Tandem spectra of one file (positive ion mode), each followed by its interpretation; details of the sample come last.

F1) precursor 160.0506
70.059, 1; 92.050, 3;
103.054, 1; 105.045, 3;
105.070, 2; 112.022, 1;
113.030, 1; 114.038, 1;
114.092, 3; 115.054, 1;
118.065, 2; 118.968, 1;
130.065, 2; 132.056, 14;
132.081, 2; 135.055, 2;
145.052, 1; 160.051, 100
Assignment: Ion C8H6N3O+, likely [M+H]+ of C8H5N3O; structure open. Collision energy 27.5.
Structure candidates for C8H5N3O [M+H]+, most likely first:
- 2-isocyanato-1H-benzimidazole, O=C=Nc1nc2ccccc2[nH]1, p=0.09
- N=C1N=c2ccccc2=NC1=O (in silico), p=0.03
- other, p=0.88
Annotated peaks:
- 92.050 C6H6N+
- 105.045 C6H5N2+
- 132.056 C7H6N3+
- 160.051 precursor

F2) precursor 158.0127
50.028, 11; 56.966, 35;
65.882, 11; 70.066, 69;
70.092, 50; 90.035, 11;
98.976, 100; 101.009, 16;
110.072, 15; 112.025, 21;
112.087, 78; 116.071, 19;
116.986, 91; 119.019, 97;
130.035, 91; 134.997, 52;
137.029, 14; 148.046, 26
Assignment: Unassigned. Collision energy 27.5.

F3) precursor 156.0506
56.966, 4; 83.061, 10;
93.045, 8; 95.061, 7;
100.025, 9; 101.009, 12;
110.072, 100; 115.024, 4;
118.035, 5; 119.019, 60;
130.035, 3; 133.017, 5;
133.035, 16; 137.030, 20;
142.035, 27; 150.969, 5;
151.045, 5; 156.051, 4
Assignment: Reads as magnesium adduct ion (MgC5H10NO3+). Collision energy 27.5.

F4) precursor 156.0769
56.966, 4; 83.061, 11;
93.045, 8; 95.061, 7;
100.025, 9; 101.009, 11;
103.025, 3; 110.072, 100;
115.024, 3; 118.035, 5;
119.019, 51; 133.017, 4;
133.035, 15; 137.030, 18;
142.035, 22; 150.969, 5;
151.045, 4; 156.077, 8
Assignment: [M+H]+ of C6H9N3O2; best candidate, uncertain: histidine, NC(Cc1c[nH]cn1)C(=O)O. Some main peaks are unassigned, so the spectrum may be mixed. Collision energy 27.5.

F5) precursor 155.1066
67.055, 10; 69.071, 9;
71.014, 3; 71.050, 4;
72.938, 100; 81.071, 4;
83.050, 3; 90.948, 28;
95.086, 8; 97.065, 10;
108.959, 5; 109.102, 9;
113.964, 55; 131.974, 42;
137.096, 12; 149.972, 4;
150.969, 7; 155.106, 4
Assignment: Ion C9H15O2+, likely [M+H]+ of C9H14O2; structure open. Some main peaks are unassigned, so the spectrum may be mixed. Collision energy 27.5.

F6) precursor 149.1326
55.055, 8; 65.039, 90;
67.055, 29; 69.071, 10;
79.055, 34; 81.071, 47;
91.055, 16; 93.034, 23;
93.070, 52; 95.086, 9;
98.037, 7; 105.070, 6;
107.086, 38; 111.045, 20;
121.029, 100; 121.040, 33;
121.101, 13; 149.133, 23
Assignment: Composition C11H17+; not identified further. Collision energy 27.5.
Annotated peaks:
- 55.055 C4H7+
- 65.039 C5H5+
- 67.055 C5H7+
- 69.071 C5H9+
- 79.055 C6H7+
- 81.071 C6H9+
- 91.055 C7H7+
- 93.070 C7H9+
- 95.086 C7H11+
- 105.070 C8H9+
- 107.086 C8H11+
- 121.101 C9H13+
- 149.133 precursor

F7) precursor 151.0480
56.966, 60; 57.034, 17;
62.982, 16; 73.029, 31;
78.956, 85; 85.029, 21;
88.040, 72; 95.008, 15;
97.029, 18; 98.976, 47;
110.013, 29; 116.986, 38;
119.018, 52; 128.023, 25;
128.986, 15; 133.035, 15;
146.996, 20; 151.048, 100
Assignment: Small ions: 97.029 C5H5O2+, 88.040 C3H6NO2+, 85.029 C4H5O2+, 73.029 C3H5O2+. Collision energy 27.5.

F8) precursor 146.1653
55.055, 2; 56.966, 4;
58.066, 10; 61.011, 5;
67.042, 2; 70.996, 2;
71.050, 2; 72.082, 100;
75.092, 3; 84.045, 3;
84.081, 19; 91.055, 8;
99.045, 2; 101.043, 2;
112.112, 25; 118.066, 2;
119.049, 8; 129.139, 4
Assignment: [M+H]+ of C7H19N3, probably spermidine, NCCCCNCCCN. Collision energy 27.5.
Structure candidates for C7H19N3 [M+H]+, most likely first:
- spermidine, NCCCCNCCCN, p=0.88
- other, p=0.12
Annotated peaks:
- 58.066 C3H8N+
- 72.082 C4H10N+ (*CCCCN)
- 129.139 C7H17N2+

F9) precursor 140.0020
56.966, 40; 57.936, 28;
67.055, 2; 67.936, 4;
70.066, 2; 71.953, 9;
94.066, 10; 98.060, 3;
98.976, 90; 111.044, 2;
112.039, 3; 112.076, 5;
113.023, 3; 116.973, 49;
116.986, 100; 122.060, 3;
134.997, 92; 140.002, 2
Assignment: Reads as inorganic or metal-containing ion. Collision energy 27.5.

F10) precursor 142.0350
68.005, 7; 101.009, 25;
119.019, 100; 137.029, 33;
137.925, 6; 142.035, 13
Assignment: Reads as magnesium adduct ion (MgC4H8NO3+). Collision energy 27.5.

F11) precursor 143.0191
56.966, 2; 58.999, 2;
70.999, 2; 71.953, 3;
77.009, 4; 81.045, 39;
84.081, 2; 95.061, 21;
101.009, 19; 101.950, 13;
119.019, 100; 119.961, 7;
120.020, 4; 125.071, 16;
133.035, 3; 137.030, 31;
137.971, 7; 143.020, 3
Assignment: Losses from the precursor: C2H2O to 101.009. Collision energy 27.5.

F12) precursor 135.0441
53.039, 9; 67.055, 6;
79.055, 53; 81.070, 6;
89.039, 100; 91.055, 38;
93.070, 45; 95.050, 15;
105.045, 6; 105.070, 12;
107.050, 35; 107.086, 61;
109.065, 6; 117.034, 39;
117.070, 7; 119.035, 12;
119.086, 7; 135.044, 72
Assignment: Ion C8H7O2+, likely [M+H]+ of C8H6O2; structure open. Collision energy 27.5.
Structure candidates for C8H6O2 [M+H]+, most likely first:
- Phthalide, O=C1OCc2ccccc21, p=0.05
- cycloocta-2,5,7-triene-1,4-dione, O=c1ccccc(=O)cc1, p=0.05
- 4H-1-benzofuran-2-one, O=C1C=C2CC=CC=C2O1, p=0.04
- Phthalaldehyde, O=Cc1ccccc1C=O, p=0.03
- other, p=0.83
Annotated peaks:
- 53.039 C4H5+
- 79.055 C6H7+
- 89.039 C7H5+
- 91.055 C7H7+
- 107.050 C7H7O+
- 117.034 C8H5O+
- 135.044 precursor

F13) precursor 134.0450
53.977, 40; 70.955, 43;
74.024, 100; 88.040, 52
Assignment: [M+H]+ of C4H7NO4; probably Aspartic acid, NC(CC(=O)O)C(=O)O or a near isomer. Collision energy 27.5.
Structure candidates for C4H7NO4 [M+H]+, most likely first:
- Aspartic acid, NC(CC(=O)O)C(=O)O, p=0.48
- other, p=0.52
Annotated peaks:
- 74.024 C2H4NO2+
- 88.040 C3H6NO2+

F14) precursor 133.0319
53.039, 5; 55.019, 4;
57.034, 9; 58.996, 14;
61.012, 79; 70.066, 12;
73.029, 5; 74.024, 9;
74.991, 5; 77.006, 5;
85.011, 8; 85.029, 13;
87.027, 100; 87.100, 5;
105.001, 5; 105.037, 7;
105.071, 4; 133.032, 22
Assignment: Losses from the precursor: CH2O2 to 87.027, CH4S to 85.029. Small ions: 85.029 C4H5O2+. Collision energy 27.5.

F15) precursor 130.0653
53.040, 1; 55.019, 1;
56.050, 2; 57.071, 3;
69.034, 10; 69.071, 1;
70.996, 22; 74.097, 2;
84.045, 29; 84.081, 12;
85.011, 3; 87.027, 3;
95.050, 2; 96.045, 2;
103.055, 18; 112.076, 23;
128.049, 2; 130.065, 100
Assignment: Ion formula probably C9H8N+. This spectrum alone may not be enough to confirm it. Collision energy 27.5.

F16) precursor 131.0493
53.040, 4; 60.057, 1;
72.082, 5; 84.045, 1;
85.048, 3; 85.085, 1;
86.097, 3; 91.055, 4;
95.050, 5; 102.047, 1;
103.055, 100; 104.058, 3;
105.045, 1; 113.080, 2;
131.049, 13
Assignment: Ion formula probably C9H7O+. This spectrum alone may not be enough to confirm it. Collision energy 27.5.
Structure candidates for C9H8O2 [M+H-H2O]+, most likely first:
- Cinnamic acid, O=C(O)C=Cc1ccccc1, p=0.30
- other, p=0.70
Annotated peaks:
- 103.055 C8H7+
- 131.049 precursor

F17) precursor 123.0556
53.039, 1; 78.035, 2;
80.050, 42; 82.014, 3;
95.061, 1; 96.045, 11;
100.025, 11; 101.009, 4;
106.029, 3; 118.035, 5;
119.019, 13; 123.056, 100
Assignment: [M+H]+ of C6H6N2O, probably Nicotinamide, NC(=O)c1cccnc1. Collision energy 27.5.
Structure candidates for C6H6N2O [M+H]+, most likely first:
- Nicotinamide, NC(=O)c1cccnc1, p=0.87
- 4H-pyridine-4-carboxamide, NC(=O)C1C=C=NC=C1, p=0.05
- other, p=0.08
Annotated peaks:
- 78.035 C5H4N+
- 80.050 C5H6N+
- 96.045 C5H6NO+
- 106.029 C6H4NO+
- 123.056 precursor

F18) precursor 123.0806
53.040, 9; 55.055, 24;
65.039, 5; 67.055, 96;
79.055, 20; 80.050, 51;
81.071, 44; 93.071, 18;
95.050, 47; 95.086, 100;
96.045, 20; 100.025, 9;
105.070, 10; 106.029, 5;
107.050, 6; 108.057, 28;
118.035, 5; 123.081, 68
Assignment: Ion C8H11O+, likely [M+H]+ of C8H10O; structure open. Collision energy 27.5.
Annotated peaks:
- 53.040 C4H5+
- 55.055 C4H7+
- 65.039 C5H5+
- 67.055 C5H7+
- 79.055 C6H7+
- 81.071 C6H9+
- 93.071 C7H9+
- 95.050 C6H7O+
- 95.086 C7H11+
- 105.070 C8H9+
- 107.050 C7H7O+
- 108.057 C7H8O+•
- 123.081 precursor

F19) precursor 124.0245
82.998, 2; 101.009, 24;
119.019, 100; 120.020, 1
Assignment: Reads as magnesium adduct ion (MgC4H6NO2+). Collision energy 27.5.

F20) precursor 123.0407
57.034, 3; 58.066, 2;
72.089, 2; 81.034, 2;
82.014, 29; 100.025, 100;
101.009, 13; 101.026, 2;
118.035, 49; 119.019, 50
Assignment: Reads as magnesium adduct ion (MgC4H7N2O+). Collision energy 27.5.

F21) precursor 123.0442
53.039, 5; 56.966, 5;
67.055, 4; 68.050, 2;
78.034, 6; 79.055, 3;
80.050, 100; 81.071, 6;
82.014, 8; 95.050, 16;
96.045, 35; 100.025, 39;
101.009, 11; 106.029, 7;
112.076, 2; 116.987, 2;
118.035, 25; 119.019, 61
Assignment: Ion C7H7O2+, likely [M+H]+ of C7H6O2; structure open. Some main peaks are unassigned, so the spectrum may be mixed. Collision energy 27.5.

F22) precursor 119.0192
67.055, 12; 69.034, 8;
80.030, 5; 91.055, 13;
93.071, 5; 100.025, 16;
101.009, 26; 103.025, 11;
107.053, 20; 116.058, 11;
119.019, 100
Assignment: Losses from the precursor: H2O to 101.009. Collision energy 27.5.

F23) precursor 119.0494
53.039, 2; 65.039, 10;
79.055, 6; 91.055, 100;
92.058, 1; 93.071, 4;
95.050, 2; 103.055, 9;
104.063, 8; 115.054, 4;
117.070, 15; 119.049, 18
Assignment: Composition C8H7O+; not identified further. Collision energy 27.5.
Structure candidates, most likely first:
- Phenylacetic acid, O=C(O)Cc1ccccc1 as [M+H-H2O]+, p=0.30
- 4-ethenylidenecyclohexa-2,5-dien-1-one, C=C=C1C=CC(=O)C=C1 as [M+H]+, p=0.04
- other, p=0.66
Annotated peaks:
- 65.039 C5H5+
- 91.055 C7H7+
- 119.049 precursor

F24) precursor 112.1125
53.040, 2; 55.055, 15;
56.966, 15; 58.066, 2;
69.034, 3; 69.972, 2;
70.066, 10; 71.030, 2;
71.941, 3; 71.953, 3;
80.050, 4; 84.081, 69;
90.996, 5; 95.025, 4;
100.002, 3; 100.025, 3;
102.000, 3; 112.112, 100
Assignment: Ion formula probably C7H14N+. This spectrum alone may not be enough to confirm it. Collision energy 27.5.
Structure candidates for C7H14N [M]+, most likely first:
- 4-azoniaspiro[3.4]octane, C1CC[N+]2(C1)CCC2, p=0.11
- other, p=0.89
Annotated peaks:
- 55.055 C4H7+
- 70.066 C4H8N+
- 84.081 C5H10N+
- 112.112 precursor

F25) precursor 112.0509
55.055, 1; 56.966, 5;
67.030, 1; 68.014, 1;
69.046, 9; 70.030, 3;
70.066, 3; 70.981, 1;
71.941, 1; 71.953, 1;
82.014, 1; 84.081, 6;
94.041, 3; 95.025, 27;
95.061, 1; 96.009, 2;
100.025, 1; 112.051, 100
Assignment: [M+H]+ of C4H5N3O; best candidate, uncertain: Cytosine, N=c1ccnc(O)[nH]1. Collision energy 27.5.
Structure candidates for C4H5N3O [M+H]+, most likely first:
- Cytosine, N=c1ccnc(O)[nH]1, p=0.69
- Isocytosine, Nc1nc(=O)cc[nH]1, p=0.04
- other, p=0.27
Annotated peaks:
- 67.030 C3H3N2+
- 69.046 C3H5N2+
- 70.030 C3H4NO+
- 94.041 C4H4N3+
- 95.025 C4H3N2O+
- 112.051 precursor

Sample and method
Species named by the depositors: Raphanus sativus
Acquired on: Q Exactive
Study: Reference metabolome of Raphanus sativus, several tissues, redundant spectra removed
